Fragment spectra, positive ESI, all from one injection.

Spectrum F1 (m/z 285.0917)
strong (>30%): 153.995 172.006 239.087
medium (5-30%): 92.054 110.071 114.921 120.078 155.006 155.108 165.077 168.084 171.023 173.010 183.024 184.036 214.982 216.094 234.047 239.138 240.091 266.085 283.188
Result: Mass differences fit CH2O2 to 239.087. Fragments with one fitting formula: 155.108 C9H15O2+. Tentative formulas, best first: C12H17N2O4S+ (score 0.18, explains 51%). tR 191 s.

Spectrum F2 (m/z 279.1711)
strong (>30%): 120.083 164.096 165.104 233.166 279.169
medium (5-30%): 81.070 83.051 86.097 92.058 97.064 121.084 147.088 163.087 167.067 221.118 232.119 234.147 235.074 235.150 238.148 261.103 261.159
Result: The ion is C15H23N2O3+. Possibly formed in the source. tR 183 s.

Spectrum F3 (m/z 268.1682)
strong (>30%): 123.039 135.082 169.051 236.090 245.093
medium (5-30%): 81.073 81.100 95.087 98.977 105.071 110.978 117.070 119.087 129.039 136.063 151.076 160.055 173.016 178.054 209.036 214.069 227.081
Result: Tentative composition C16H23NNaO+. This ion alone may not settle the call. Some main peaks are unassigned, so the spectrum may be mixed. tR 249 s.

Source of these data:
Source: Eggerthella lenta
Acquired on: maXis
Preparation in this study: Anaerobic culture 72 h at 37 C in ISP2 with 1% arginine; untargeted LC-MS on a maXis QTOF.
Strain: 326I6NA
Time: 72 h
Medium: ISP2 with 1% arginine
Setting: anaerobic, 37 C
Method: maXis
Data set: UCSF E lenta cultures of 30 isolates
Keywords: culture
